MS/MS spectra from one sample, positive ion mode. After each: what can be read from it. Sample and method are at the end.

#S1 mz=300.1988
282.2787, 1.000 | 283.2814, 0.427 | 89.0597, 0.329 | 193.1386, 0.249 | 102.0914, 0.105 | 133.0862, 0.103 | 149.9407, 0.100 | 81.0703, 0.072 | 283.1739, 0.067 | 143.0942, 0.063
Ion formula C12H30NO7+; adduct and structure open. Much of the strong signal is not assigned to this ion. Elutes at 2.1 min.

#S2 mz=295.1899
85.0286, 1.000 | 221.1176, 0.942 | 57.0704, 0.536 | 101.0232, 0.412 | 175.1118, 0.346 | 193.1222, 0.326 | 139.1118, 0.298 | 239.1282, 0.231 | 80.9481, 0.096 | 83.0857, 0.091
C17H27O4+; most likely C17H26O4 as [M+H]+. No structure assigned. Estimated probability 0.87. Elutes at 2.0 min.
Annotated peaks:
  239.1282 C13H19O4+ (C4H8 lost)
  221.1176 C13H17O3+ (C4H10O lost)
  193.1222 C12H17O2+
  175.1118 C12H15O+
  139.1118 C9H15O+
  101.0232 C4H5O3+
  85.0286 C4H5O2+
  83.0857 C6H11+
  57.0704 C4H9+

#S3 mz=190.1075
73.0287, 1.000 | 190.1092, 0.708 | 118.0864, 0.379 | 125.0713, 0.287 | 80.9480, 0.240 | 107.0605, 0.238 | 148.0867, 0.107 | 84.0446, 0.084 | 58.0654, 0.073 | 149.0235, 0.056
Ion formula probably C9H12N5+. This spectrum alone may not be enough to confirm it. Elutes at 1.9 min.

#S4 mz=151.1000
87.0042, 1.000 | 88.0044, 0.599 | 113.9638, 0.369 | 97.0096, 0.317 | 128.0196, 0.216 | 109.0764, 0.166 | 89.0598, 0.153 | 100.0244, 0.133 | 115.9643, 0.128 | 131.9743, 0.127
No formula scored well. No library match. Elutes at 2.0 min.

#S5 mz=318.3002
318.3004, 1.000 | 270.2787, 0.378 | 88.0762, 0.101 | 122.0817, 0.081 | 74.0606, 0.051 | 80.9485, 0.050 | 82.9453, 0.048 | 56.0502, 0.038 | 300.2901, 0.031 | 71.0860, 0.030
[M+H]+ of C18H39NO3; a weak lead is N,N-bis(2-hydroxyethyl)tetradecan-1-amine oxide, CCCCCCCCCCCCCC[N+]([O-])(CCO)CCO or something close to it. Likely class: Organonitrogen compounds. Estimated probability 0.68. Elutes at 2.0 min.
Possible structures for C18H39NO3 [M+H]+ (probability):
  N,N-bis(2-hydroxyethyl)tetradecan-1-amine oxide, CCCCCCCCCCCCCC[N+]([O-])(CCO)CCO, p=0.68
  not listed, p=0.32
Annotated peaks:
  318.3004 C18H40NO3+ precursor
  300.2901 C18H38NO2+ (H2O lost)
  270.2787 C17H36NO+ (CH4O2 lost)
  122.0817 C4H12NO3+
  88.0762 C4H10NO+
  74.0606 C3H8NO+
  71.0860 C5H11+
  56.0502 C3H6N+

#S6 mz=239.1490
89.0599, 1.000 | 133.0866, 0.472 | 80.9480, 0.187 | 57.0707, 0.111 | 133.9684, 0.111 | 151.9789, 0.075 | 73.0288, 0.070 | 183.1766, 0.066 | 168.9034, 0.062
Likely pentaethylene glycol, OCCOCCOCCOCCOCCO or a close isomer (C10H22O6, [M+H]+). Likely class: Organooxygen compounds. Estimated probability 0.89. Elutes at 1.8 min.
Possible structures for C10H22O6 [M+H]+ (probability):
  pentaethylene glycol, OCCOCCOCCOCCOCCO, p=0.44
  not listed, p=0.56
Annotated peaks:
  133.0866 C6H13O3+
  89.0599 C4H9O2+
  73.0288 C3H5O2+
  57.0707 C4H9+

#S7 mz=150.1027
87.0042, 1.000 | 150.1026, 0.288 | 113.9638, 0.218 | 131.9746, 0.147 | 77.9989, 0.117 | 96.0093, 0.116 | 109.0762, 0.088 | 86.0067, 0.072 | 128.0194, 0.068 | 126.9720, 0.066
Ion formula probably C8H12N3+. This spectrum alone may not be enough to confirm it. Much of the strong signal is not assigned to this ion. Elutes at 2.1 min.

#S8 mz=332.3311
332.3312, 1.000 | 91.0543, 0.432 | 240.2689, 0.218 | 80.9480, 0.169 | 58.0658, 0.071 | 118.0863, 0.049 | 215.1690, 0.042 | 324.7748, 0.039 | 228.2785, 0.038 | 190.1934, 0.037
Likely Benzyl-dimethyl-tetradecylammonium, CCCCCCCCCCCCCC[N+](C)(C)Cc1ccccc1 or a close isomer (C23H42N, [M]+). Likely class: Benzene and substituted derivatives. This scan alone may not settle the call. Estimated probability 0.90. Elutes at 1.9 min.
Possible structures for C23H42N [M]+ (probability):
  Benzyl-dimethyl-tetradecylammonium, CCCCCCCCCCCCCC[N+](C)(C)Cc1ccccc1, p=0.90
  not listed, p=0.10
Annotated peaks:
  332.3312 C23H42N+ precursor
  240.2689 C16H34N+ (C7H8 lost)
  91.0543 C7H7+
  58.0658 C3H8N+

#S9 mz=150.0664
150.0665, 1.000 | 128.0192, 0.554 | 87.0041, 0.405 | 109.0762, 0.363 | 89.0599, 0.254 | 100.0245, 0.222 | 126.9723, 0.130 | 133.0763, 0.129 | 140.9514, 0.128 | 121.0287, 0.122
Ion formula probably C7H8N3O+. This spectrum alone may not be enough to confirm it. Elutes at 1.8 min.

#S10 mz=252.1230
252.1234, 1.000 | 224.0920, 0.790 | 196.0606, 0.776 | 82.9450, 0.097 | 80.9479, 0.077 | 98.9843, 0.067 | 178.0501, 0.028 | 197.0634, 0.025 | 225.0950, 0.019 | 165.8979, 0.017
Likely CCOC(=O)c1cc(C(=O)OCC)c(C)nc1C (C13H17NO4, [M+H]+). Likely class: Pyridines and derivatives. Estimated probability 0.72. Elutes at 1.9 min.
Possible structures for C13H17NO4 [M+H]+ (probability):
  CCOC(=O)c1cc(C(=O)OCC)c(C)nc1C, p=0.72
  diethyl 2-ethylpyridine-3,5-dicarboxylate, CCOC(=O)c1cnc(CC)c(C(=O)OCC)c1, p=0.08
  not listed, p=0.20
Annotated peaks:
  252.1234 C13H18NO4+ precursor
  224.0920 C11H14NO4+ (C2H4 lost)
  196.0606 C9H10NO4+ (C4H8 lost)

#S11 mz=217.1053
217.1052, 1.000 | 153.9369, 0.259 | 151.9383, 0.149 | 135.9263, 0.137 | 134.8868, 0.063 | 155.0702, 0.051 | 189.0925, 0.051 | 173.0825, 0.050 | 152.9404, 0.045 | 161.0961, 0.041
Likely inorganic or metal-containing ion. This scan alone may not settle the call. Estimated probability 0.78. Elutes at 2.0 min.

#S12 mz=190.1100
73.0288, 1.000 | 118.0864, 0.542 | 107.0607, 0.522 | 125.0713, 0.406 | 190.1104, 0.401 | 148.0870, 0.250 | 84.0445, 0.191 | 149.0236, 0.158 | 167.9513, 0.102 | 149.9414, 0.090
Ion formula probably C9H12N5+. This spectrum alone may not be enough to confirm it. Elutes at 2.1 min.

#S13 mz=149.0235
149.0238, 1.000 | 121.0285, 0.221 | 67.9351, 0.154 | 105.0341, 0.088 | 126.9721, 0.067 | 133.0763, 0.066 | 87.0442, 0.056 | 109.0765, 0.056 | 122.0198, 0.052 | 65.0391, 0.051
Ion formula C8H5O3+; adduct and structure open. Elutes at 1.9 min.

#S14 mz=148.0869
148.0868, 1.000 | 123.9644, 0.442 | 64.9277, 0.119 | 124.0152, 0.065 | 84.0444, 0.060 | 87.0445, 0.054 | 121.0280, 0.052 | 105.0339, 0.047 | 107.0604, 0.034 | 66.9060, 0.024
Ion formula probably C8H10N3+. This spectrum alone may not be enough to confirm it. Elutes at 1.9 min.

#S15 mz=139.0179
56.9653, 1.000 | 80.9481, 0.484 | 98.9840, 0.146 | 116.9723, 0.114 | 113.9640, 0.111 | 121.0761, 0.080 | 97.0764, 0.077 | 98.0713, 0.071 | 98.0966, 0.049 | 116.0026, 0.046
Likely inorganic or metal-containing ion. This scan alone may not settle the call. Estimated probability 0.78. Elutes at 1.9 min.

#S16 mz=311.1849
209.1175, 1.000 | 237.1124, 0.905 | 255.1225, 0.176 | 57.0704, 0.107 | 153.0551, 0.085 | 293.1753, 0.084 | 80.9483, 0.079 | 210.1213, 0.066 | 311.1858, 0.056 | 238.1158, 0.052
C17H27O5+; most likely C17H26O5 as [M+H]+. No structure assigned. Estimated probability 0.83. Elutes at 1.9 min.
Annotated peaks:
  311.1858 C17H27O5+ precursor
  293.1753 C17H25O4+ (H2O lost)
  255.1225 C13H19O5+ (C4H8 lost)
  237.1124 C13H17O4+ (C4H10O lost)
  209.1175 C12H17O3+
  153.0551 C8H9O3+
  57.0704 C4H9+

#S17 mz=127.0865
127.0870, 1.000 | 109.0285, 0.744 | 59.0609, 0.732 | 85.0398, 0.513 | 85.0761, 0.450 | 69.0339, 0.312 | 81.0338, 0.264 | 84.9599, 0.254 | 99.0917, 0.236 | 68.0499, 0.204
C6H11N2O+; most likely C6H10N2O as [M+H]+. No structure assigned. Estimated probability 0.91. Elutes at 2.1 min.
Possible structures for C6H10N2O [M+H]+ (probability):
  2,4-dimethyl-4,5-dihydro-1H-pyrimidin-6-one, CC1=NC(C)CC(=O)N1, p=0.31
  2,5-dimethyl-4,5-dihydro-1H-pyrimidin-6-one, CC1=NCC(C)C(=O)N1, p=0.12
  2-methyl-1,4,5,6-tetrahydro-1,3-diazepin-7-one, CC1=NCCCC(=O)N1, p=0.05
  not listed, p=0.52
Annotated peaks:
  127.0870 C6H11N2O+ precursor
  99.0917 C5H11N2+ (CO lost)
  85.0761 C4H9N2+ (C2H2O lost)
  85.0398 C3H5N2O+ (C3H6 lost)
  81.0338 C5H5O+ (CH6N2 lost)
  69.0339 C4H5O+ (C2H6N2 lost)
  68.0499 C4H6N+ (C2H5NO lost)
  59.0609 C2H7N2+ (C4H4O lost)

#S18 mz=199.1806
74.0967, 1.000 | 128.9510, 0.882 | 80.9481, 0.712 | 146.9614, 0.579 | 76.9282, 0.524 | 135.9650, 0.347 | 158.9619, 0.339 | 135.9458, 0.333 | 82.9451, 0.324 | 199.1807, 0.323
Ion formula probably C11H23N2O+. Much of the strong signal is not assigned to this ion. Elutes at 1.9 min.

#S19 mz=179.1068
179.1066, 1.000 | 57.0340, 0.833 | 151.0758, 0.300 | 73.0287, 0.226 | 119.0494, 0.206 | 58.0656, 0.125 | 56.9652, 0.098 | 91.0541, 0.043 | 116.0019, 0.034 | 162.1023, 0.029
C11H15O2+; most likely C11H14O2 as [M+H]+. No structure assigned. Estimated probability 0.84. Elutes at 1.9 min.
Annotated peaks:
  179.1066 C11H15O2+ precursor
  151.0758 C9H11O2+ (C2H4 lost)
  119.0494 C8H7O+ (C3H8O lost)
  91.0541 C7H7+ (C4H8O2 lost)
  73.0287 C3H5O2+
  57.0340 C3H5O+

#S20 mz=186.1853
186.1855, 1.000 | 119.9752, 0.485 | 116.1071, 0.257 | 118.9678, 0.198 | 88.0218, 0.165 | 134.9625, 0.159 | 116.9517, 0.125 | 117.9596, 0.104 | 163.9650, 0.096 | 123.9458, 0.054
C11H24NO+; most likely C11H23NO as [M+H]+. No structure assigned. Elutes at 2.0 min.

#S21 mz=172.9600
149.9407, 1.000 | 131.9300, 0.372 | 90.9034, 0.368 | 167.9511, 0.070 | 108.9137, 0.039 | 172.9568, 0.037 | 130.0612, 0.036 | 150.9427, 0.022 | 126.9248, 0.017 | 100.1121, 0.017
Likely inorganic or metal-containing ion. Estimated probability 0.80. Elutes at 2.1 min.

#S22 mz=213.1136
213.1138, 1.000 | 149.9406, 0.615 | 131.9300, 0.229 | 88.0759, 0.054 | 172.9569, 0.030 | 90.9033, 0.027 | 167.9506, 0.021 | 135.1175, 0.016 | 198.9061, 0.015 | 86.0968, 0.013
Likely inorganic or metal-containing ion. Estimated probability 0.80. Elutes at 1.8 min.

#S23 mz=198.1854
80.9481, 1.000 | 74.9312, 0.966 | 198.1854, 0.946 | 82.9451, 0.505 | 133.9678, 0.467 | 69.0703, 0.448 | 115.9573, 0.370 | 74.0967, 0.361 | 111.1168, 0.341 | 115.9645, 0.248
Ion formula C12H24NO+; adduct and structure open. This scan alone may not settle the call. Much of the strong signal is not assigned to this ion. Elutes at 2.0 min.

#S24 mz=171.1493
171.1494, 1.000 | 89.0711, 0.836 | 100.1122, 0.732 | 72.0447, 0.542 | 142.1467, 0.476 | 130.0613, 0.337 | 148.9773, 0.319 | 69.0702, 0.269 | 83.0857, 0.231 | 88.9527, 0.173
C9H19N2O+; most likely C9H18N2O as [M+H]+. No structure assigned. Estimated probability 0.89. Elutes at 1.8 min.
Possible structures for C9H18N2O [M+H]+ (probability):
  3-Cyclohexyl-1,1-dimethylurea, CN(C)C(=O)NC1CCCCC1, p=0.16
  1-Cyclohexyl-3-ethylurea, CCNC(=O)NC1CCCCC1, p=0.04
  not listed, p=0.80
Annotated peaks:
  171.1494 C9H19N2O+ precursor
  100.1122 C6H14N+ (C3H5NO lost)
  89.0711 C3H9N2O+ (C6H10 lost)
  83.0857 C6H11+ (C3H8N2O lost)
  72.0447 C3H6NO+ (C6H13N lost)
  69.0702 C5H9+

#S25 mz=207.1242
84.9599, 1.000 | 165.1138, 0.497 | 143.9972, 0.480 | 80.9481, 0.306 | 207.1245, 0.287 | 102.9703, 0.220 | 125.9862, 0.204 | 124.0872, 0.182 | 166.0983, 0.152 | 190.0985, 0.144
Ion formula C10H15N4O+; adduct and structure open. This scan alone may not settle the call. Much of the strong signal is not assigned to this ion. Elutes at 2.0 min.

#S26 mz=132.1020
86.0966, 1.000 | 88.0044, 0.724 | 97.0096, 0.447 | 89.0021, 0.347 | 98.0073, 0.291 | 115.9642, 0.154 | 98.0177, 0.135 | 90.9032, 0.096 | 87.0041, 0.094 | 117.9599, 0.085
C6H14NO2+; most likely C6H13NO2 as [M+H]+. No structure assigned. Much of the strong signal is not assigned to this ion. Elutes at 1.9 min.

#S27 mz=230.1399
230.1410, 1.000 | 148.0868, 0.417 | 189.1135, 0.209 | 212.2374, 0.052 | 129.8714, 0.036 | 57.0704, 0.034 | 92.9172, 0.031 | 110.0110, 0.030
Ion formula C12H16N5+; adduct and structure open. This scan alone may not settle the call. Estimated probability 0.97. Elutes at 1.9 min.
Annotated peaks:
  230.1410 C12H16N5+ precursor
  189.1135 C10H13N4+ (C2H3N lost)
  148.0868 C8H10N3+ (C4H6N2 lost)
  57.0704 C4H9+

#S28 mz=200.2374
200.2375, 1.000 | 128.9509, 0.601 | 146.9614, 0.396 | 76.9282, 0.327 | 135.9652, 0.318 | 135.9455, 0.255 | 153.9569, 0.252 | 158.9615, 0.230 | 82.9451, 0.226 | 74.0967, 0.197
Ion formula probably C13H30N+. Much of the strong signal is not assigned to this ion. Elutes at 1.9 min.

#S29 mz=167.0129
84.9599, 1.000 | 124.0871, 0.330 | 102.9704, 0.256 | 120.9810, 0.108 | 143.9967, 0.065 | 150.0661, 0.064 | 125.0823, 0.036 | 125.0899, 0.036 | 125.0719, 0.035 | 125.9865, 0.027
Likely calcium adduct ion: CaC5H7N2O2+. Estimated probability 0.89. Elutes at 1.9 min.

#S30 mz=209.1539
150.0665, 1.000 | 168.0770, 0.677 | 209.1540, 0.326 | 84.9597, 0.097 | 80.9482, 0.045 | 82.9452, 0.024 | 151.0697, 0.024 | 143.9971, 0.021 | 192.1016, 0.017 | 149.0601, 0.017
Ion formula probably C13H21O2+. This spectrum alone may not be enough to confirm it. Elutes at 1.9 min.

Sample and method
MS platform: Q Exactive
Study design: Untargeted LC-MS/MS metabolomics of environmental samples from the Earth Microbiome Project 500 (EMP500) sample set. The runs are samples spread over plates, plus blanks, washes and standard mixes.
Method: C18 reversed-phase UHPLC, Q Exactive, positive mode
Run type: blank
Data set: EMP 500 Metabolomics
Repository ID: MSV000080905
